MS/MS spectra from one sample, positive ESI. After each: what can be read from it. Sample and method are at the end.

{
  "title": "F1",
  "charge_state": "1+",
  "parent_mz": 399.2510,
  "peakList": [[55.0548,0.368,"C4H7+"],[57.0704,0.794,"C4H9+"],[59.0498,0.084,"C3H7O+"],[83.0857,0.344,"C6H11+"],[85.0286,0.060,"C4H5O2+"],[98.9845,0.155,"H4O4P+"],[101.0963,0.483,"C6H13O+"],[125.0001,0.069,"C2H6O4P+"],[143.0107,0.158,"C2H8O5P+"],[199.0732,1.000,"C6H16O5P+"],[200.0766,0.022],[299.1617,0.398,"C12H28O6P+"],[341.1789,0.319],[359.1904,0.164],[399.2523,0.130,"C18H40O7P+ precursor"]]
}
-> Likely Tri(butoxyethyl)phosphate, CCCCOCCOP(=O)(OCCOCCCC)OCCOCCCC (C18H39O7P, [M+H]+). Estimated probability 0.85. RT 6.6 min.
Chance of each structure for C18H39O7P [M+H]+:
Tri(butoxyethyl)phosphate, CCCCOCCOP(=O)(OCCOCCCC)OCCOCCCC: 85%
something else: 15%

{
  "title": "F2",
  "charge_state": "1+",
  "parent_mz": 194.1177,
  "peakList": [[58.0657,0.160,"C3H8N+"],[89.0599,0.012],[107.0492,0.025,"C7H7O+"],[135.0442,0.540,"C8H7O2+"],[136.0478,0.018],[194.1178,1.000,"C11H16NO2+ precursor"]]
}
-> Tentatively (4-carboxyphenyl)methyl-trimethylazanium, C[N+](C)(C)Cc1ccc(C(=O)O)cc1 (C11H16NO2, [M]+). Estimated probability 0.58. RT 6.6 min.
Chance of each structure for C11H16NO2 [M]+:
(4-carboxyphenyl)methyl-trimethylazanium, C[N+](C)(C)Cc1ccc(C(=O)O)cc1: 58%
(3-carboxyphenyl)methyl-trimethylazanium, C[N+](C)(C)Cc1cccc(C(=O)O)c1: 6%
something else: 36%

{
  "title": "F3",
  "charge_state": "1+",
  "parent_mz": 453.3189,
  "peakList": [[115.0367,0.325,"C3H8NaO3+"],[116.0397,0.007],[361.2719,0.028,"C21H38NaO3+"],[453.3193,1.000,"C24H46NaO6+ precursor"]]
}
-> C24H46NaO6+; most likely C24H46O6 as [M+Na]+. No structure assigned. Estimated probability 0.71. RT 6.6 min.

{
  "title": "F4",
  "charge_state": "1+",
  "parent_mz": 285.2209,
  "peakList": [[57.0703,0.064,"C4H9+"],[71.0859,0.056,"C5H11+"],[76.0396,0.051],[79.9632,0.045],[80.9479,0.077],[82.9672,0.044],[83.0858,0.053,"C6H11+"],[95.0856,0.051,"C7H11+"],[106.0452,0.048],[117.0702,0.066,"C9H9+"],[129.0699,0.340,"C10H9+"],[131.0856,0.093,"C10H11+"],[145.1014,0.125,"C11H13+"],[157.1011,0.072,"C12H13+"],[169.1015,0.087,"C13H13+"],[171.1175,0.103,"C13H15+"],[173.1318,0.068,"C13H17+"],[183.1177,0.104,"C14H15+"],[185.1327,0.091,"C14H17+"],[197.1320,0.055,"C15H17+"],[201.1629,0.068],[241.1933,0.066],[243.2883,0.241],[267.2117,0.210,"C20H27+"],[285.2208,1.000,"C20H29O+ precursor"]]
}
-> Ion formula C20H29O+; adduct and structure open. This scan alone may not settle the call. Estimated probability 0.96. RT 6.6 min.

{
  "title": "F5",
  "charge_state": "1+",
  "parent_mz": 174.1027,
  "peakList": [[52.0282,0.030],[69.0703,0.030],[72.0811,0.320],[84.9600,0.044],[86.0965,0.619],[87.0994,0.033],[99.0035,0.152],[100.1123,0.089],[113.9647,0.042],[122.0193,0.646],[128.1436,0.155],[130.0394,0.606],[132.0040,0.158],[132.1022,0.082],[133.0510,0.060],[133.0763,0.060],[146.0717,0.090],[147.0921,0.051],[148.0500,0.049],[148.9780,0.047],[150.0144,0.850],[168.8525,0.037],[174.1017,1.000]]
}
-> Tentative composition C10H12N3+. This scan alone may not settle the call. RT 6.6 min.

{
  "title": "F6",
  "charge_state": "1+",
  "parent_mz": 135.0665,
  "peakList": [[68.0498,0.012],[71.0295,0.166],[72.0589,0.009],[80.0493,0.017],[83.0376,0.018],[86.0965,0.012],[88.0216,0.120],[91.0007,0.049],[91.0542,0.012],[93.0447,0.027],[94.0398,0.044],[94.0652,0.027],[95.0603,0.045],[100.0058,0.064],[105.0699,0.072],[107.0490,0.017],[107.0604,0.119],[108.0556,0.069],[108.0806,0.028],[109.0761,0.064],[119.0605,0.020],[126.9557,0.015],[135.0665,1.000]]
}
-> Tentative composition C6H7N4+. RT 6.6 min.

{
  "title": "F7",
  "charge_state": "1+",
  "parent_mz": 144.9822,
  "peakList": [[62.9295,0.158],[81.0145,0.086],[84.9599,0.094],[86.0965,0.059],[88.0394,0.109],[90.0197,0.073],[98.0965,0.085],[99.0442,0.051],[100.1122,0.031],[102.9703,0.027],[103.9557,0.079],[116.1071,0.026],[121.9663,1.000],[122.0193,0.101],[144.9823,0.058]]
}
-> Reads as inorganic or metal-containing ion. Estimated probability 0.80. RT 6.6 min.

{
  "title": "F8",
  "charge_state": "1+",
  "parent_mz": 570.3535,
  "peakList": [[86.0965,0.156,"C5H12N+"],[104.1071,1.000,"C5H14NO+"],[124.9375,0.021],[140.0686,0.029],[146.9822,0.163,"C2H5NaO4P+"],[378.4241,0.020],[511.2802,0.417,"C25H45NaO7P+"],[512.2830,0.027],[570.3544,0.100,"C28H54NNaO7P+ precursor"]]
}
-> Tentatively the lipid LPC 20:2 (C28H54NO7P, [M+Na]+). Estimated probability 0.54. RT 6.6 min.

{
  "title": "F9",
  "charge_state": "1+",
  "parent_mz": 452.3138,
  "peakList": [[69.0704,0.055,"C5H9+"],[81.0702,0.082,"C6H9+"],[82.0730,0.063],[84.0813,0.126,"C5H10N+"],[85.0286,0.353,"C4H5O2+"],[90.9772,0.086],[95.0858,0.103,"C7H11+"],[108.9568,0.054],[123.1171,0.069,"C9H15+"],[155.0107,0.076,"C3H8O5P+"],[183.0531,0.059],[229.9331,0.059],[280.3002,1.000,"C19H38N+"],[298.3104,0.323,"C19H40NO+"],[378.2785,0.067,"C19H41NO4P+"],[407.1847,0.055],[434.3040,0.106,"C22H45NO5P+"],[447.3400,0.085],[452.3144,0.265,"C22H47NO6P+ precursor"]]
}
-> Tentatively the lipid LPE O-17:1 (C22H46NO6P, [M+H]+). This scan alone may not settle the call. Estimated probability 0.61. RT 6.7 min.

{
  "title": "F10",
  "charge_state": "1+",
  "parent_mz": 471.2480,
  "peakList": [[67.0546,0.052,"C5H7+"],[81.0699,0.038,"C6H9+"],[85.0287,0.065,"C4H5O2+"],[134.9816,0.397,"CH5NaO4P+"],[140.9072,0.033],[194.8571,0.034],[209.0190,0.071,"C4H11NaO6P+"],[337.2749,0.161,"C21H37O3+"],[377.2669,0.061,"C21H38NaO4+"],[471.2490,1.000,"C22H41NaO7P+ precursor"]]
}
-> Tentatively CCCCCC=CCC=CCCCCCCCC(=O)OCC(O)COP(=O)(O)OC or a related isomer (C22H41O7P, [M+Na]+). Estimated probability 0.54. RT 6.7 min.
Chance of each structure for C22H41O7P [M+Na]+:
CCCCCC=CCC=CCCCCCCCC(=O)OCC(O)COP(=O)(O)OC: 54%
CCCCCC=CCC=CCCCCCCCC(=O)OC(CO)COP(=O)(O)OC (in silico): 6%
something else: 40%

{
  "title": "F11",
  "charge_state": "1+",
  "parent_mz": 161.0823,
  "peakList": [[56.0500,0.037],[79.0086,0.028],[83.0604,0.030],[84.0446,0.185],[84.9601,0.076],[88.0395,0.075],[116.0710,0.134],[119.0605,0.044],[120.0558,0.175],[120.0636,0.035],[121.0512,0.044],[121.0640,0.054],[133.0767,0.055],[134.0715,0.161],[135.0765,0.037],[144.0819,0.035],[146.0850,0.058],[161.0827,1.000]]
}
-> Ion formula C8H9N4+; adduct and structure open. RT 6.7 min.

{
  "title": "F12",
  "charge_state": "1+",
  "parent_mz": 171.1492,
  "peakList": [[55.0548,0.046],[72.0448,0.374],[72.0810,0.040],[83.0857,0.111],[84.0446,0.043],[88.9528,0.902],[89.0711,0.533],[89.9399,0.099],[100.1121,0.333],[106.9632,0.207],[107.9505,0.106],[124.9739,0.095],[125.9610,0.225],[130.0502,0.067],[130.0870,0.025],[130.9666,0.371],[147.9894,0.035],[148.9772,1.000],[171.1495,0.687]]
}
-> C9H19N2O+; most likely C9H18N2O as [M+H]+. No structure assigned. RT 6.7 min.

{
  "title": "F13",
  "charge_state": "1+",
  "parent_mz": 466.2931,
  "peakList": [[67.0547,0.071,"C5H7+"],[69.0704,0.022],[81.0702,0.114,"C6H9+"],[83.0857,0.041,"C6H11+"],[93.0698,0.045,"C7H9+"],[95.0856,0.120,"C7H11+"],[109.1014,0.054,"C8H13+"],[112.9999,0.355,"CH6O4P+"],[121.1016,0.044,"C9H13+"],[123.1169,0.042,"C9H15+"],[155.0110,0.049,"C3H8O5P+"],[169.0262,1.000,"C4H10O5P+"],[187.0369,0.023],[245.2263,0.048,"C18H29+"],[263.2373,0.095,"C18H31O+"],[313.2729,0.117,"C19H37O3+"],[337.2738,0.394,"C21H37O3+"],[338.2782,0.039]]
}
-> Tentatively CCCCCC=CCC=CCCCCCCCC(=O)OCC(O)COP(=O)(O)OC or a related isomer (C22H41O7P, [M+NH4]+). Estimated probability 0.58. RT 6.7 min.
Chance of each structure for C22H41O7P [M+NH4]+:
CCCCCC=CCC=CCCCCCCCC(=O)OCC(O)COP(=O)(O)OC: 58%
something else: 42%

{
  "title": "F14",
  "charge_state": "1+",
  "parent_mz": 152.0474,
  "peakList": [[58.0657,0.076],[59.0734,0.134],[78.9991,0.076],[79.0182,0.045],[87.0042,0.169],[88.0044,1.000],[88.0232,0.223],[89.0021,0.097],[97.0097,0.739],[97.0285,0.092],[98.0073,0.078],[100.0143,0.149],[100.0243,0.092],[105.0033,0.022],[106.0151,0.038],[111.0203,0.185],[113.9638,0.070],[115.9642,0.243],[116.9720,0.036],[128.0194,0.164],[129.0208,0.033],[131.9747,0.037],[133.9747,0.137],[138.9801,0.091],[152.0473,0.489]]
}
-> Fragments with one fitting formula: 97.0285 C5H5O2+, 58.0657 C3H8N+. RT 6.7 min.

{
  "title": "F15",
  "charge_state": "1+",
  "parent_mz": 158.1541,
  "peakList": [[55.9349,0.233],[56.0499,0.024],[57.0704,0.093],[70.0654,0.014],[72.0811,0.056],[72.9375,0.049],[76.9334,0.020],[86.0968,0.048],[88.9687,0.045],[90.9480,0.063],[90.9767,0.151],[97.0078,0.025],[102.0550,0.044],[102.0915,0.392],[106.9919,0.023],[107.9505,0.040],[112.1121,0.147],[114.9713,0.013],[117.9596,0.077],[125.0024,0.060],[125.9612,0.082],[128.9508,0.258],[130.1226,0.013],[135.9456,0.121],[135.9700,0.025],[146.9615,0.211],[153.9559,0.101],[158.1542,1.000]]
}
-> C9H20NO+; most likely C9H19NO as [M+H]+. No structure assigned. RT 6.7 min.
